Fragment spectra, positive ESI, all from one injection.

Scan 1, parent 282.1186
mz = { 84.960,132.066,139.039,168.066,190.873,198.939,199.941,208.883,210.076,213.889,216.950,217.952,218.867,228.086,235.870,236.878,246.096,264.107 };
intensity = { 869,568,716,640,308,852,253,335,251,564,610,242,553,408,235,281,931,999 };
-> Ion formula probably C10H20NO8+. Some main peaks are unassigned, so the spectrum may be mixed. Eluted at 59 s.

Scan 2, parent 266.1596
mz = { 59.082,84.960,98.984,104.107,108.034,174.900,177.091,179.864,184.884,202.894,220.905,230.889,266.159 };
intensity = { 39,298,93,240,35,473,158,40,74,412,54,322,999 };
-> Neutral losses: C6H10O5 to 104.107. Fragments with one fitting formula: 104.107 C5H14NO+. Commonly read as 104.107 (choline), though other structures fit. Eluted at 61 s.

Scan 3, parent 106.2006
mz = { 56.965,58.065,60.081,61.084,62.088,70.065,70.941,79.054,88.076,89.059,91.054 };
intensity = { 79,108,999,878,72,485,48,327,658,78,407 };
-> No annotation. Eluted at 64 s.

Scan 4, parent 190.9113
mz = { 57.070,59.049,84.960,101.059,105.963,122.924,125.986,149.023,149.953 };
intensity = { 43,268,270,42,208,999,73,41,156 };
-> Likely inorganic or metal-containing ion. Confidence 0.80. Eluted at 64 s.

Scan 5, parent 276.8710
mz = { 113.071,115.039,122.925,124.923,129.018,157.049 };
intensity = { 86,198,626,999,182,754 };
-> Unknown. Eluted at 69 s.

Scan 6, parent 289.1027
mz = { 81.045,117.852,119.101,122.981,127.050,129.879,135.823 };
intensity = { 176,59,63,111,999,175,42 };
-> Neutral losses: C6H10O5 to 127.050. Fragments with one fitting formula: 127.050 C5H7N2O2+, 81.045 C4H5N2+. Candidate ion formulas, none certain: C11H17N2O7+ (38% of fragment height). Eluted at 72 s.

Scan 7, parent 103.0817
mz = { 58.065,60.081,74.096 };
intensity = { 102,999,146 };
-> Unassigned. Eluted at 73 s.

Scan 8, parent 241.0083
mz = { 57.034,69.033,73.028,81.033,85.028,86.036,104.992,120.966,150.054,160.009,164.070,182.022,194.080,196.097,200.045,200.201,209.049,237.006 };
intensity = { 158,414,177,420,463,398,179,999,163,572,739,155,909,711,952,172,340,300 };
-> Fragments with one fitting formula: 85.028 C4H5O2+. Eluted at 74 s.

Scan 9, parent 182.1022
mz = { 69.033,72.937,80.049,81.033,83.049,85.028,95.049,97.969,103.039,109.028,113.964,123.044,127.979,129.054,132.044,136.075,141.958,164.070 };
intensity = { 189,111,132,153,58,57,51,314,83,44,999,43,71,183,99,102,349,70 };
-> Likely formula C6H12O5 ([M+NH4]+, ion C6H16NO5+). Some main peaks are unassigned, so the spectrum may be mixed. Eluted at 74 s.

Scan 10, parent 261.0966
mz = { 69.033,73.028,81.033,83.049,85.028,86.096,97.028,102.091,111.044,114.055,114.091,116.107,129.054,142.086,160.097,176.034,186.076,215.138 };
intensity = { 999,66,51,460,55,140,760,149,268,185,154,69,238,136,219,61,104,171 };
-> Neutral losses: C5H8O4 to 129.054. Fragments with one fitting formula: 129.054 C6H9O3+, 114.091 C6H12NO+, 114.055 C5H8NO2+, 111.044 C6H7O2+, 102.091 C5H12NO+, 97.028 C5H5O2+, 86.096 C5H12N+, 85.028 C4H5O2+, 83.049 C5H7O+, 81.033 C5H5O+, 73.028 C3H5O2+, 69.033 C4H5O+. Eluted at 77 s.

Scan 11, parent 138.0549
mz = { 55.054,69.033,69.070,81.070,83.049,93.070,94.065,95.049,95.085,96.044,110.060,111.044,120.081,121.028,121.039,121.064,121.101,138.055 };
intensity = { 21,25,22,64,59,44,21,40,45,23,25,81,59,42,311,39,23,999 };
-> Ion formula C7H8NO2+; adduct and structure open. May be an in-source fragment. Eluted at 79 s.

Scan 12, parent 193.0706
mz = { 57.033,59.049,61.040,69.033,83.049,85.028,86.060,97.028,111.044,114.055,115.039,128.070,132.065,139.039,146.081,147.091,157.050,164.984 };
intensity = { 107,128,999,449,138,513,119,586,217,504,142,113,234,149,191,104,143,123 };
ion = ["C3H5O+","C3H7O+","","C4H5O+","C5H7O+","C4H5O2+","","C5H5O2+ loss of C2H8O4","C6H7O2+ loss of CH6O4","","C5H7O3+ loss of C2H6O3","","","C7H7O3+ loss of 3 H2O","","","C7H9O4+ loss of 2 H2O",""]
-> Likely formula C7H12O6 ([M+H]+, ion C7H13O6+). Confidence 0.84. Eluted at 80 s.

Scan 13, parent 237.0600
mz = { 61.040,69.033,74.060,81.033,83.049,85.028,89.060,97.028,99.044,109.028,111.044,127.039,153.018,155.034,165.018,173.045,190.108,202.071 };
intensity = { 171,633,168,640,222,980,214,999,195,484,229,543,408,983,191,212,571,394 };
ion = ["","C4H5O+","","C5H5O+","C5H7O+","C4H5O2+","C4H9O2+","C5H5O2+","C5H7O2+","C6H5O2+","C6H7O2+","C6H7O3+","C7H5O4+ loss of CH8O4","C7H7O4+ loss of CH6O4","C8H5O4+ loss of H8O4","C7H9O5+ loss of CH2O2 + H2O","",""]
-> Likely formula C8H12O8 ([M+H]+, ion C8H13O8+). Confidence 0.85. Eluted at 83 s.

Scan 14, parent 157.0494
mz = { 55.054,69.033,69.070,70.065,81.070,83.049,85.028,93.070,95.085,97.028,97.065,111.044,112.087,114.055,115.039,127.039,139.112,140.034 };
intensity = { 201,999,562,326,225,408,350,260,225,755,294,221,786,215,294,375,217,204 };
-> Neutral losses: CH2O to 127.039, C2H2O to 115.039, C2H4O2 to 97.028, C2H2O3 to 83.049. Fragments with one fitting formula: 127.039 C6H7O3+, 115.039 C5H7O3+, 111.044 C6H7O2+, 97.065 C6H9O+, 97.028 C5H5O2+, 85.028 C4H5O2+, 83.049 C5H7O+, 81.070 C6H9+, 69.070 C5H9+, 69.033 C4H5O+, 55.054 C4H7+. Eluted at 83 s.

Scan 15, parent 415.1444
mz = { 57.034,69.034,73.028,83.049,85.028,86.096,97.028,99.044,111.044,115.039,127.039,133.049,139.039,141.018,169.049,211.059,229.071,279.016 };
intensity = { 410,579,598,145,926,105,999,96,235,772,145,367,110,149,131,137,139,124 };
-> Fragments with one fitting formula: 139.039 C7H7O3+, 127.039 C6H7O3+, 115.039 C5H7O3+, 97.028 C5H5O2+, 86.096 C5H12N+, 85.028 C4H5O2+, 83.049 C5H7O+, 73.028 C3H5O2+, 69.034 C4H5O+, 57.034 C3H5O+. Candidate ion formulas, none certain: C16H23N4O9+ (97% of fragment height). Eluted at 85 s.

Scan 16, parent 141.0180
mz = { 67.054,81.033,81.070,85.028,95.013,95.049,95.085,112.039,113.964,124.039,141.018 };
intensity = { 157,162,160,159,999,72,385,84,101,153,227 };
ion = ["","","","C4H5O2+ loss of C2O2","C5H3O2+ loss of CH2O2","","","","","","C6H5O4+ precursor"]
-> Likely formula C6H4O4 ([M+H]+, ion C6H5O4+). Confidence 0.82. Eluted at 87 s.
Structure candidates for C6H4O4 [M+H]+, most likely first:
- 2-(furan-2-yl)-2-oxoacetic acid, O=C(O)C(=O)c1ccco1 (0.22)
- 3,5-dihydroxycyclohexa-3,5-diene-1,2-dione, O=C1C=C(O)C=C(O)C1=O (0.04)
- not listed (0.74)

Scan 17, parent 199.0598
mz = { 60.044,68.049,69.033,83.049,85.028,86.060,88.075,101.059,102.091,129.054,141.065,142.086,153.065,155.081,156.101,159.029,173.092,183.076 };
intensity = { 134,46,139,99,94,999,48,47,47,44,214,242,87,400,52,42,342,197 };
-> Fragments with one fitting formula: 141.065 C6H9N2O2+, 85.028 C4H5O2+, 60.044 C2H6NO+. Eluted at 88 s.

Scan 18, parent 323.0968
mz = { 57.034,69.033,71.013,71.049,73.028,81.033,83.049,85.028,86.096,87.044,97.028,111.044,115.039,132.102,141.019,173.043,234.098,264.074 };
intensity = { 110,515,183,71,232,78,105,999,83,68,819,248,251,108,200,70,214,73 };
ion = ["C3H5O+","C4H5O+","C3H3O2+","C4H7O+","C3H5O2+","C5H5O+","C5H7O+","C4H5O2+","","C4H7O2+","C5H5O2+","C6H7O2+","C5H7O3+","","C6H5O4+","","",""]
-> Likely formula C12H18O10 ([M+H]+, ion C12H19O10+). Confidence 0.76. Eluted at 92 s.

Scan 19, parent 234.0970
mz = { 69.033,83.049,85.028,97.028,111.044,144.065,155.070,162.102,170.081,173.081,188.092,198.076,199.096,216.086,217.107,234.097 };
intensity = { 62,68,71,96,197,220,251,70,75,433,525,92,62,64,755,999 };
ion = ["C4H5O+","C5H7O+","C4H5O2+","C5H5O2+","C6H7O2+","C6H10NO3+ loss of C3H6O3","C8H11O3+ loss of CH5NO3","","C8H12NO3+ loss of CH2O2 + H2O","C8H13O4+ loss of CH3NO2","C8H14NO4+ loss of CH2O2","C9H12NO4+ loss of 2 H2O","","C9H14NO5+ loss of H2O","","C9H16NO6+ precursor"]
-> Ion formula C9H16NO6+; adduct and structure open. Confidence 0.97. Eluted at 92 s.
Structure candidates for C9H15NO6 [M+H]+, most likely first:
- CC(O)C(C(=O)O)N1CC(O)CC1C(=O)O (in silico) (0.06)
- 2-[[(1S)-1-carboxyethyl]amino]hexanedioic acid, CC(NC(CCCC(=O)O)C(=O)O)C(=O)O (0.04)
- not listed (0.90)

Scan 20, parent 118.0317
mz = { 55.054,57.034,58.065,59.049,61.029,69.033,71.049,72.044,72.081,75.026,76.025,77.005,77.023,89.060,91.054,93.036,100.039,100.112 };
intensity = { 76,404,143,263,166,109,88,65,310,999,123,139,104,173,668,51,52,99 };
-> Reads as aluminium adduct ion (AlC2H7N2O2+). Confidence 0.63. Eluted at 93 s.

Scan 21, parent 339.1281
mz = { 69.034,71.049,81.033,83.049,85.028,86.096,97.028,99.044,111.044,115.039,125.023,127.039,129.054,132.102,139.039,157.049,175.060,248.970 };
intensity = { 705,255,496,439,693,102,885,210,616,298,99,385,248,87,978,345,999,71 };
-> Fragments with one fitting formula: 139.039 C7H7O3+, 127.039 C6H7O3+, 115.039 C5H7O3+, 111.044 C6H7O2+, 97.028 C5H5O2+, 86.096 C5H12N+, 85.028 C4H5O2+, 83.049 C5H7O+, 81.033 C5H5O+, 69.034 C4H5O+. Eluted at 95 s.

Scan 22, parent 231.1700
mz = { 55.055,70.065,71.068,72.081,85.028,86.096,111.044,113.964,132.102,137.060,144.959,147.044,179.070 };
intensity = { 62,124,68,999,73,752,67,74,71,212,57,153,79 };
ion = ["C4H7+","C4H8N+","","C4H10N+","C4H5O2+","C5H12N+","C6H7O2+","","C6H14NO2+ loss of C5H9NO","","","",""]
-> Tentatively ValylIsoleucine, CCC(C)C(NC(=O)C(N)C(C)C)C(=O)O or a related isomer (C11H22N2O3, [M+H]+). Likely class: Carboxylic acids and derivatives. Confidence 0.52. Eluted at 100 s.

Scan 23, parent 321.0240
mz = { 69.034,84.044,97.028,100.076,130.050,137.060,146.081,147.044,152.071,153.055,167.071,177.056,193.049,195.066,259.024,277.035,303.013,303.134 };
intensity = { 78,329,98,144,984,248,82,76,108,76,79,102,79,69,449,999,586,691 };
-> Likely formula C14H8O9 ([M+H]+, ion C14H9O9+). Eluted at 103 s.

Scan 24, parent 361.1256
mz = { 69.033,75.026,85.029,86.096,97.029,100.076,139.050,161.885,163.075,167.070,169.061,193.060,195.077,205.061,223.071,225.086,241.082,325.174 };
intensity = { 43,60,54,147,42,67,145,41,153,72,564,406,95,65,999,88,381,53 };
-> Fragments with one fitting formula: 169.061 C7H9N2O3+, 139.050 C6H7N2O2+, 100.076 C5H10NO+, 86.096 C5H12N+, 85.029 C4H5O2+. Candidate ion formulas, none certain: C15H17N6O5+ (90% of fragment height). Eluted at 104 s.

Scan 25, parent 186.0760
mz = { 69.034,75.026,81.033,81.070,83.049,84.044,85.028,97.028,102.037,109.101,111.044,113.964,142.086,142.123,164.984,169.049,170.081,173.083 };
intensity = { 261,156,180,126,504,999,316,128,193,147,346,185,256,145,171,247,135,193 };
ion = ["C4H5O+","","C5H5O+","C6H9+","C5H7O+","C4H6NO+","C4H5O2+","C5H5O2+ loss of C3H7NO2","","","C6H7O2+ loss of C2H5NO2","","C7H12NO2+ loss of CO2","","","C8H9O4+ loss of NH3","",""]
-> Likely formula C8H11NO4 ([M+H]+, ion C8H12NO4+). Confidence 0.71. Eluted at 104 s.

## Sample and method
Organisms in the study include: Aspergillaceae sp., Meruliaceae sp.
Instrument: Q Exactive Plus
Preparation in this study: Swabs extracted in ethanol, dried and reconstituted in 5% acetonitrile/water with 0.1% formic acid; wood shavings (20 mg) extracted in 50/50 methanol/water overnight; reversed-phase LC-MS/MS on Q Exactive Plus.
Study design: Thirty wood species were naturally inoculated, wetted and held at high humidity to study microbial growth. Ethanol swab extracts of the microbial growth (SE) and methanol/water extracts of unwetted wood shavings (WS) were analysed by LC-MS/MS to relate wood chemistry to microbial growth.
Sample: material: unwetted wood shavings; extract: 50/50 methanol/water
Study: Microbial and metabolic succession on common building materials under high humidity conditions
